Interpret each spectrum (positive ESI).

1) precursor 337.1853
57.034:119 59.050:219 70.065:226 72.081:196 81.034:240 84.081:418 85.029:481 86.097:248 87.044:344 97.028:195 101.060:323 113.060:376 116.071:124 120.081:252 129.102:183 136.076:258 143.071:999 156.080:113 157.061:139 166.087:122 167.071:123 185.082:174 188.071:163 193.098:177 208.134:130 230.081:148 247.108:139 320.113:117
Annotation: Small ions: 156.080 C11H10N+, 143.071 C7H11O3+, 136.076 C8H10NO+, 120.081 C8H10N+, 116.071 C5H10NO2+, 101.060 C5H9O2+, 87.044 C4H7O2+, 86.097 C5H12N+, 85.029 C4H5O2+, 84.081 C5H10N+, 81.034 C5H5O+, 72.081 C4H10N+, 70.065 C4H8N+, 59.050 C3H7O+, 57.034 C3H5O+. No confident formula. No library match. RT = 71 s

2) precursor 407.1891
70.065:58[C4H8N+] 72.081:22[C4H10N+] 81.034:34[C5H5O+] 84.045:8[C4H6NO+] 84.081:119[C5H10N+] 86.097:56[C5H12N+] 89.060:51[C4H9O2+] 100.076:15[C5H10NO+] 110.072:16[C5H8N3+] 114.091:48[C6H12NO+] 116.071:81[C5H10NO2+] 120.081:18[C8H10N+] 125.000:69 129.102:139[C6H13N2O+] 130.087:14[C6H12NO2+] 133.086:30[C6H13O3+] 136.076:42[C8H10NO+] 146.061:16[C9H8NO+] 169.027:19[C9H6NaO2+] 175.119:70[C6H15N4O2+] 187.181:31[C10H23N2O+] 188.071:94[C11H10NO2+] 205.098:18 262.080:14[C10H13N3NaO4+ (loss of C7H15NO2)] 279.135:8[C14H19N2O4+ (loss of C3H9N2NaO2)] 282.029:21 292.165:12[C15H22N3O3+ (loss of C2H6NNaO3)] 407.192:999[C17H28N4NaO6+ (precursor)]
Annotation: Best ion formula, uncertain: C17H28N4NaO6+. This ion alone may not settle the call. RT = 57 s

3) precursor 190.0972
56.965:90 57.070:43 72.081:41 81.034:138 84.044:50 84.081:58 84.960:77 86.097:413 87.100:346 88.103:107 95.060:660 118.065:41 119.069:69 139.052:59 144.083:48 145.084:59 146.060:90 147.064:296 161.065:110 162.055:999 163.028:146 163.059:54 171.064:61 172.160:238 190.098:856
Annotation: Best ion formula, uncertain: C10H12N3O+. RT = 63 s

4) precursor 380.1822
70.065:344[C4H8N+] 72.081:418[C4H10N+] 74.060:120[C3H8NO+] 81.034:110[C5H5O+] 84.045:100[C4H6NO+] 84.081:529[C5H10N+] 86.097:343[C5H12N+] 101.071:157[C4H9N2O+] 110.071:258[C5H8N3+] 111.044:122[C6H7O2+] 116.071:999[C5H10NO2+] 120.081:405[C8H10N+] 130.086:168[C6H12NO2+] 136.076:397[C8H10NO+] 147.113:115[C6H15N2O2+] 156.077:120[C6H10N3O2+] 170.155:107[C10H20NO+] 187.181:551 188.071:159[C11H10NO2+ (loss of C7H16N2O4)] 210.160:117[C11H20N3O+ (loss of C7H6O5)] 219.150:136[C13H19N2O+ (loss of C5H7NO5)] 221.104:251[C12H15NO3+•] 237.124:745[C12H17N2O3+ (loss of C6H9NO3)] 238.155:208[C12H20N3O2+ (loss of C6H6O4)] 249.098:305[C13H15NO4+•] 278.102:118[C14H16NO5+ (loss of C4H10N2O)] 282.029:118 380.180:280[C18H26N3O6+ (precursor)]
Annotation: Best ion formula, uncertain: C18H26N3O6+. Class: Carboxylic acids and derivatives. RT = 59 s.
Chance of each structure for C18H25N3O6 [M+H]+: Thr-Tyr-Pro, CC(O)C(N)C(=O)NC(Cc1ccc(O)cc1)C(=O)N1CCCC1C(=O)O, p=0.22; Tyr-Thr-Pro, CC(O)C(NC(=O)C(N)Cc1ccc(O)cc1)C(=O)N1CCCC1C(=O)O, p=0.09; something else, p=0.69

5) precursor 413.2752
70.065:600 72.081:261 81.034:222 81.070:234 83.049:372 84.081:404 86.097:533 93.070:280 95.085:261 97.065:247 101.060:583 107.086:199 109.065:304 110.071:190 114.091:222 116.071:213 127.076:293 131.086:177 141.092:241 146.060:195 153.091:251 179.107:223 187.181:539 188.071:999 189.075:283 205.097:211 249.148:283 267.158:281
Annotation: Small ions: 141.092 C8H13O2+, 131.086 C10H11+, 127.076 C7H11O2+, 116.071 C5H10NO2+, 107.086 C8H11+, 95.085 C7H11+, 93.070 C7H9+, 86.097 C5H12N+, 84.081 C5H10N+, 81.070 C6H9+, 81.034 C5H5O+, 72.081 C4H10N+, 70.065 C4H8N+. No confident formula. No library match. RT = 60 s

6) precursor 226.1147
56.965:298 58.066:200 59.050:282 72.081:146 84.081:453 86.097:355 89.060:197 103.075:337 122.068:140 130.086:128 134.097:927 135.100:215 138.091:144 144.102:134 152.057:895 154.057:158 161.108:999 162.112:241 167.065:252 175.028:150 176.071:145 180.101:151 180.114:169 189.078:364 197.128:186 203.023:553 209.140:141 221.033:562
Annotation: Small ions: 130.086 C6H12NO2+, 89.060 C4H9O2+, 86.097 C5H12N+, 84.081 C5H10N+, 72.081 C4H10N+. No confident formula. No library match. RT = 64 s

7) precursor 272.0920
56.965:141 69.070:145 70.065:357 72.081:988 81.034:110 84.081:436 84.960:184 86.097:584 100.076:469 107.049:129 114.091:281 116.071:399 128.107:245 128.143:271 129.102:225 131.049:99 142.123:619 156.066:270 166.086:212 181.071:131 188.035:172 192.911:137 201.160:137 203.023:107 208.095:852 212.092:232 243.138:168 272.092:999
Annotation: Small ions: 116.071 C5H10NO2+, 86.097 C5H12N+, 84.081 C5H10N+, 81.034 C5H5O+, 72.081 C4H10N+, 70.065 C4H8N+, 69.070 C5H9+. No confident formula. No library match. RT = 67 s

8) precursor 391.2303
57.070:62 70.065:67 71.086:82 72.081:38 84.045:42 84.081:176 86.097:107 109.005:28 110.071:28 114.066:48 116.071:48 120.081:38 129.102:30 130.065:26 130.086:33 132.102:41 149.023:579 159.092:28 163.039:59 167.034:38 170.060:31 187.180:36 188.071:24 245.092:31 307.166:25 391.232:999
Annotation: Small ions: 120.081 C8H10N+, 116.071 C5H10NO2+, 86.097 C5H12N+, 84.081 C5H10N+, 84.045 C4H6NO+, 72.081 C4H10N+, 71.086 C5H11+, 70.065 C4H8N+, 57.070 C4H9+. No confident formula. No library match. RT = 62 s

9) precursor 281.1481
69.070:161[C5H9+] 70.065:143[C4H8N+] 72.081:375[C4H10N+] 81.070:108[C6H9+] 84.081:382[C5H10N+ (loss of C9H11NO4)] 86.097:313[C5H12N+ (loss of C9H9NO4)] 87.044:127[C4H7O2+ (loss of C10H14N2O2)] 96.044:341[C5H6NO+ (loss of C9H15NO3)] 101.060:111[C5H9O2+ (loss of C9H12N2O2)] 110.060:129[C6H8NO+ (loss of C8H13NO3)] 112.087:148 120.081:360[C8H10N+ (loss of C6H11NO4)] 122.071:354 130.086:102[C6H12NO2+ (loss of C8H9NO2)] 136.062:367 136.075:135[C8H10NO+ (loss of C6H11NO3)] 160.079:192 162.041:252 163.028:243 166.086:227[C9H12NO2+ (loss of C5H9NO2)] 200.071:114[C12H10NO2+ (loss of C2H11NO2)] 212.059:130 230.070:232 235.143:103[C13H19N2O2+ (loss of CH2O2)] 258.101:338 263.139:107[C14H19N2O3+ (loss of H2O)] 264.018:207 281.150:999[C14H21N2O4+ (precursor)]
Annotation: Ion C14H21N2O4+, likely [M+H]+ of C14H20N2O4; structure open. This scan alone may not settle the call. RT = 59 s.
Chance of each structure for C14H20N2O4 [M+H]+: NC(CCCCNC(=O)Cc1ccccc1O)C(=O)O (in silico), p=0.12; something else, p=0.88

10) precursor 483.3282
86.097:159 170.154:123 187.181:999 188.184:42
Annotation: Small ions: 86.097 C5H12N+. No confident formula. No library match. RT = 61 s

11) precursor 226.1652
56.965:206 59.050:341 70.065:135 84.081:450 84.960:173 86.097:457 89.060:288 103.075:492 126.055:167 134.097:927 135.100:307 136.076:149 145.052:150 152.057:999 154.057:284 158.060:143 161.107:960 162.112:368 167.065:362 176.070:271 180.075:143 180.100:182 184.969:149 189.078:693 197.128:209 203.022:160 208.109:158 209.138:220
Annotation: Best ion formula, uncertain: C9H24NO5+. Some main peaks are unassigned, so the spectrum may be mixed. RT = 69 s

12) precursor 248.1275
56.965:68 70.065:81[C4H8N+ (loss of C10H10O3)] 72.081:63[C4H10N+ (loss of C10H8O3)] 81.034:88[C5H5O+ (loss of C9H13NO2)] 84.081:93[C5H10N+ (loss of C9H8O3)] 84.960:75 86.096:162[C5H12N+ (loss of C9H6O3)] 130.065:72[C9H8N+ (loss of C5H10O3)] 132.081:88[C9H10N+ (loss of C5H8O3)] 144.081:132[C10H10N+ (loss of C4H8O3)] 146.060:105[C9H8NO+ (loss of C5H10O2)] 154.057:58 156.081:999[C11H10N+ (loss of C3H8O3)] 157.084:227 161.065:121 167.064:59 168.081:62[C12H10N+ (loss of C2H8O3)] 170.060:125[C11H8NO+ (loss of C3H10O2)] 174.091:187[C11H12NO+ (loss of C3H6O2)] 184.076:96[C12H10NO+ (loss of C2H8O2)] 188.071:206[C11H10NO2+ (loss of C3H8O)] 189.077:142 202.086:117[C12H12NO2+ (loss of C2H6O)] 211.091:170 229.097:96 230.082:229 231.084:74 248.130:171[C14H18NO3+ (precursor)]
Annotation: Best ion formula, uncertain: C14H18NO3+. RT = 76 s

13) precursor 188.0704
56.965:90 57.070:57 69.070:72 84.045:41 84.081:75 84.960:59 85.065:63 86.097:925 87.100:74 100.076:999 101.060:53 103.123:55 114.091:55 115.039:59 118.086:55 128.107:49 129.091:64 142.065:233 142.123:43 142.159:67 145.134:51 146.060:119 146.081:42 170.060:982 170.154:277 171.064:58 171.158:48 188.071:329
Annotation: Ion formula C11H10NO2+; adduct and structure open. RT = 78 s

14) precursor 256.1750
56.965:104 70.065:999 72.081:119 84.081:305 84.960:226 86.097:240 89.060:500[C4H9O2+ (loss of C6H17NO4)] 98.097:155 114.128:223 126.091:91 133.086:298[C6H13O3+ (loss of C4H13NO3)] 139.086:88 158.118:96[C8H16NO2+ (loss of C2H10O4)] 158.928:90 160.076:340 161.079:101 176.938:86 204.933:113 211.108:182 216.055:134 227.176:138 228.181:83 232.928:250 233.011:334 234.065:137 238.107:98 239.150:277[C10H23O6+ (loss of NH3)] 250.939:149
Annotation: Ion formula C10H26NO6+; adduct and structure open. Class: Organooxygen compounds. This scan alone may not settle the call. RT = 67 s

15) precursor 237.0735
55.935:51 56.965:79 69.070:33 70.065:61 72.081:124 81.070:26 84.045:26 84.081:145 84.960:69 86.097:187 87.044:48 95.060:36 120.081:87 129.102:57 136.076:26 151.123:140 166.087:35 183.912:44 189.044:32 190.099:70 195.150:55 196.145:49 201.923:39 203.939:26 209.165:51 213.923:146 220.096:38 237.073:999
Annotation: Small ions: 95.060 C5H7N2+, 87.044 C4H7O2+, 86.097 C5H12N+, 84.081 C5H10N+, 84.045 C4H6NO+, 81.070 C6H9+, 72.081 C4H10N+, 70.065 C4H8N+, 69.070 C5H9+. No confident formula. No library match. RT = 73 s

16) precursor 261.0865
70.065:75[C4H8N+ (loss of C9H5NO4)] 74.024:69[C2H4NO2+ (loss of C11H9NO2)] 84.081:187 86.097:145 129.102:47 132.102:51 142.065:57[C10H8N+ (loss of C3H5NO4)] 144.081:41[C10H10N+ (loss of C3H3NO4)] 145.076:287[C9H9N2+ (loss of C4H4O4)] 170.060:579[C11H8NO+ (loss of C2H5NO3)] 188.071:999[C11H10NO2+ (loss of C2H3NO2)] 189.074:55
Annotation: Ion C13H13N2O4+, likely [M+H]+ of C13H12N2O4; structure open. RT = 66 s.
Chance of each structure for C13H12N2O4 [M+H]+: O=C(O)C1Cc2c([nH]c3ccccc23)C(C(=O)O)N1, p=0.20; O=CC(=O)NC(Cc1c[nH]c2ccccc12)C(=O)O (in silico), p=0.13; something else, p=0.67

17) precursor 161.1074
56.965:70 57.070:108[C4H9+ (loss of C6H4N2)] 72.081:73[C4H10N+ (loss of C6H3N)] 76.040:137 84.960:126 85.065:77 86.097:43 118.065:56[C8H8N+ (loss of C2H5N)] 144.081:999[C10H10N+ (loss of NH3)] 145.084:60 161.107:712[C10H13N2+ (precursor)]
Annotation: Ion C10H13N2+, likely [M+H]+ of C10H12N2; structure open. Class: Indoles and derivatives. RT = 61 s.
Chance of each structure for C10H12N2 [M+H]+: Tryptamine, NCCc1c[nH]c2ccccc12, p=0.18; Anatabine, C1=CCC(c2cccnc2)NC1, p=0.11; something else, p=0.71

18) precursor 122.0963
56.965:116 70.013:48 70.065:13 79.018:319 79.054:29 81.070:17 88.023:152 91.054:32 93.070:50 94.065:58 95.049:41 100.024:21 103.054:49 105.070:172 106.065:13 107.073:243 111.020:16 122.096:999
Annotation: Ion formula C8H12N+; adduct and structure open. This scan alone may not settle the call. RT = 74 s

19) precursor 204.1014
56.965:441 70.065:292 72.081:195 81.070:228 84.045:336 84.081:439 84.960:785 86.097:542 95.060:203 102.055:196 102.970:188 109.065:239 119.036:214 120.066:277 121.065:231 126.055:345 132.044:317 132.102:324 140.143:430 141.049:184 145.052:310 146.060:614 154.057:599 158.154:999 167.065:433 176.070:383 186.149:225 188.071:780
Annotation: Ion formula C12H14NO2+; adduct and structure open. This scan alone may not settle the call. RT = 70 s

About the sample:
Sample origin: Homo sapiens
MS platform: Q Exactive
Study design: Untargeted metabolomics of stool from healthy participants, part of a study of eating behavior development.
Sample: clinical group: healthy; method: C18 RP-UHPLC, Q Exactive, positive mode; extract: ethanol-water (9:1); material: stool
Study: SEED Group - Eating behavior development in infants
